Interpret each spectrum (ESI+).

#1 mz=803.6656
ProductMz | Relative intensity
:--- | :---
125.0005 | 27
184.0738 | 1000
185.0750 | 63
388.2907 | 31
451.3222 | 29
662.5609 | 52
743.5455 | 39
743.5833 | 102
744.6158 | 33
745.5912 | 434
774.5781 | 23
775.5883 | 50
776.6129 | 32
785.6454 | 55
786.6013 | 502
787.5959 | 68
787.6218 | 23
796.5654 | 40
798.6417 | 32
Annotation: C45H92N2O7P+; most likely C45H91N2O7P as [M+H]+. No structure assigned. Confidence 0.73. Retention 7.0 min.
Assigned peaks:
184.0738: C5H15NO4P+

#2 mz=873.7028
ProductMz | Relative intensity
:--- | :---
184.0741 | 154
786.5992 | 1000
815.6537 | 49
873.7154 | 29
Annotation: Tentative composition C49H98N2O8P+. Retention 7.0 min.
Assigned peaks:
184.0741: C5H15NO4P+
786.5992: C44H85NO8P+ (C5H13N lost)
815.6537: C47H92O8P+ (C2H6N2 lost)
873.7154: C49H98N2O8P+ (precursor)

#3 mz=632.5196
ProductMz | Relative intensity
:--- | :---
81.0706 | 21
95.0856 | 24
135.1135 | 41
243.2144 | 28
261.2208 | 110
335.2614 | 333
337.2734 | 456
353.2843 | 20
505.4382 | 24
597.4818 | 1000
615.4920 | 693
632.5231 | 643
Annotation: Tentative composition C39H70NO5+. A better scan would help confirm this. Retention 7.0 min.

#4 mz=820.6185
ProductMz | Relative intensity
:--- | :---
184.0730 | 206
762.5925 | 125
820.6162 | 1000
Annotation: C48H87NO7P+; most likely C48H86NO7P as [M+H]+. No structure assigned. Likely class: Glycerophospholipids. Confidence 0.83. Retention 7.2 min.
Assigned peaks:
184.0730: C5H15NO4P+
762.5925: C46H83O6P+•
820.6162: C48H87NO7P+ (precursor)

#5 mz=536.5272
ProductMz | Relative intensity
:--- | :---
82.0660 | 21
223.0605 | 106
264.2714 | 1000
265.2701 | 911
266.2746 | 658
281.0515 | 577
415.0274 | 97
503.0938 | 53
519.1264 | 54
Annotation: Tentative composition C35H68NO2+. The selected precursor is its M+2 isotope peak. Retention 7.2 min.

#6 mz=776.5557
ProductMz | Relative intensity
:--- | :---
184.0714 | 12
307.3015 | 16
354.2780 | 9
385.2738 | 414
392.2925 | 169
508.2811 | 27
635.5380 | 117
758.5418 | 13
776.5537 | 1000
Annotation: Tentatively the lipid PE O-40:7 (C45H78NO7P, [M+H]+). Confidence 0.51. Retention 7.2 min.
Assigned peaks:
508.2811: C27H43NO6P+
776.5537: C45H79NO7P+ (precursor)

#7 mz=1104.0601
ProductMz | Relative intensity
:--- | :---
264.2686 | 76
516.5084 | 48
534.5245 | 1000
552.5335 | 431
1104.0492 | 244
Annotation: Tentative composition C70H139N2O6+. Some main peaks are unassigned, so the spectrum may be mixed. Retention 7.2 min.

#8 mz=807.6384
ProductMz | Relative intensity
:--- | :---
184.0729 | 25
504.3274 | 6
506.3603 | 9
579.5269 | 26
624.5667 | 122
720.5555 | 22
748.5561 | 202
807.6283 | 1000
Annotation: The ion is C45H89N2NaO6P+. Retention 7.3 min.

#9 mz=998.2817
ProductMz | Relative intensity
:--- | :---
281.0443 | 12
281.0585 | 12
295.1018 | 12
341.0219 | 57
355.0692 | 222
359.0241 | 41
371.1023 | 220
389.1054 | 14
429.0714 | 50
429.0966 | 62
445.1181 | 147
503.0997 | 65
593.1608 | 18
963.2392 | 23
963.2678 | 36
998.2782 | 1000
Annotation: Reads as siloxane background ion. Confidence 0.95. Retention 7.3 min.

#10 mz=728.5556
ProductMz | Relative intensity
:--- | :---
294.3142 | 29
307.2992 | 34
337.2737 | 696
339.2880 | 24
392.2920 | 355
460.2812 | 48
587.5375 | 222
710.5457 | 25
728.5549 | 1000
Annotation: Tentatively the lipid PE O-36:3 (C41H78NO7P, [M+H]+). Confidence 0.52. Retention 7.4 min.
Assigned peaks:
294.3142: C20H40N+
307.2992: C21H39O+
337.2737: C21H37O3+
392.2920: C20H43NO4P+
460.2812: C23H43NO6P+
587.5375: C39H71O3+ (C2H8NO4P lost)
728.5549: C41H79NO7P+ (precursor)

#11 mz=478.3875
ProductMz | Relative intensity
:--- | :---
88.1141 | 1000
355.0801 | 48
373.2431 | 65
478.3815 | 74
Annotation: Tentative composition C29H52NO4+. Some main peaks are unassigned, so the spectrum may be mixed. Retention 7.4 min.

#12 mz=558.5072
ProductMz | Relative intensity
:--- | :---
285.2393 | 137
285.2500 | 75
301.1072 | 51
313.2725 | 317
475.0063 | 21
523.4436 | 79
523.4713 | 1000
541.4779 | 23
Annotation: Tentative composition C33H68NO5+. Retention 7.4 min.
Assigned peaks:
313.2725: C19H37O3+
523.4713: C33H63O4+ (H2O + NH3 lost)

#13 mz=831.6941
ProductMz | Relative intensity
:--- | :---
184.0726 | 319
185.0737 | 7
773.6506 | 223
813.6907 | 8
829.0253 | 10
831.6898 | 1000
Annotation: C47H96N2O7P+; most likely C47H95N2O7P as [M+H]+. No structure assigned. A better scan would help confirm this. Confidence 0.73. Retention 7.5 min.
Assigned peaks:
184.0726: C5H15NO4P+
773.6506: C44H90N2O6P+ (C3H6O lost)
831.6898: C47H96N2O7P+ (precursor)

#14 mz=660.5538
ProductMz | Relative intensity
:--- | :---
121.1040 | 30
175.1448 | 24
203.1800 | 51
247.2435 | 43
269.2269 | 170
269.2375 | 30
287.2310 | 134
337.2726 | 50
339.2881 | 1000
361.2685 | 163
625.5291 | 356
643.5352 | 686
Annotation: The ion is C41H74NO5+. A better scan would help confirm this. Retention 7.7 min.

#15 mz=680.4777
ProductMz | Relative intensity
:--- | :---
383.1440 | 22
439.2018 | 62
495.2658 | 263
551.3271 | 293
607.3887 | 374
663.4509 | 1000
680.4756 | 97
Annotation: Likely Tris(2,4-di-tert-butylphenyl)phosphate, CC(C)(C)c1ccc(OP(=O)(Oc2ccc(C(C)(C)C)cc2C(C)(C)C)Oc2ccc(C(C)(C)C)cc2C(C)(C)C)c(C(C)(C)C)c1 or a close isomer (C42H63O4P, [M+NH4]+). Likely class: Organic phosphoric acids and derivatives. Confidence 0.78. Retention 7.7 min.
Assigned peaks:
439.2018: C26H32O4P+
495.2658: C30H40O4P+ (C12H27N lost)
551.3271: C34H48O4P+ (C8H19N lost)
607.3887: C38H56O4P+ (C4H11N lost)
663.4509: C42H64O4P+ (NH3 lost)
680.4756: C42H67NO4P+ (precursor)
Possible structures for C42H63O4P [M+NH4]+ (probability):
Tris(2,4-di-tert-butylphenyl)phosphate, CC(C)(C)c1ccc(OP(=O)(Oc2ccc(C(C)(C)C)cc2C(C)(C)C)Oc2ccc(C(C)(C)C)cc2C(C)(C)C)c(C(C)(C)C)c1 (39%)
tris(3,5-ditert-butylphenyl) phosphate, CC(C)(C)c1cc(OP(=O)(Oc2cc(C(C)(C)C)cc(C(C)(C)C)c2)Oc2cc(C(C)(C)C)cc(C(C)(C)C)c2)cc(C(C)(C)C)c1 (4%)
other (57%)

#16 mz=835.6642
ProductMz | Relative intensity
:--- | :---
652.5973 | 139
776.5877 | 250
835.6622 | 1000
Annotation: Tentative composition C47H93N2NaO6P+. Retention 7.7 min.

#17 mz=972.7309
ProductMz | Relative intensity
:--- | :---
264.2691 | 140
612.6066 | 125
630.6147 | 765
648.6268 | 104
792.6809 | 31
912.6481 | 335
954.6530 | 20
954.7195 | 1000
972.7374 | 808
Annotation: Tentatively the lipid Hex2Cer 42:2;O2 (C54H101NO13, [M+H]+). Confidence 0.57. Retention 7.7 min.
Assigned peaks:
264.2691: C18H34N+
612.6066: C42H78NO+
630.6147: C42H80NO2+
648.6268: C42H82NO3+
912.6481: C51H92O13+•
954.7195: C54H100NO12+ (H2O lost)
972.7374: C54H102NO13+ (precursor)

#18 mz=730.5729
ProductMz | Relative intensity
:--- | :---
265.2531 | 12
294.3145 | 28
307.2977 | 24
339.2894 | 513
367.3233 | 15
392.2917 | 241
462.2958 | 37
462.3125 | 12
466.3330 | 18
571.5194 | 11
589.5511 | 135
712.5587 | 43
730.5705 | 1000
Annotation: Tentatively the lipid PE O-36:2 (C41H80NO7P, [M+H]+). Confidence 0.55. Retention 7.7 min.
Assigned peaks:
294.3145: C20H40N+
307.2977: C21H39O+
339.2894: C21H39O3+
392.2917: C20H43NO4P+
462.2958: C23H45NO6P+
730.5705: C41H81NO7P+ (precursor)

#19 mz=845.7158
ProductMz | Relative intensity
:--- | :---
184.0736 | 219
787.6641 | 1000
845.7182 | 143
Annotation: Tentative composition C48H97N2O9+. Another ion of the same compound would help confirm this. Confidence 0.59. Retention 7.7 min.
Assigned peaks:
184.0736: C9H12O4+•
787.6641: C46H91O9+ (C2H6N2 lost)
845.7182: C48H97N2O9+ (precursor)

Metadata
Species: Homo sapiens
Time: visit 3
Clinical group: metabolic syndrome
Material: plasma
Title: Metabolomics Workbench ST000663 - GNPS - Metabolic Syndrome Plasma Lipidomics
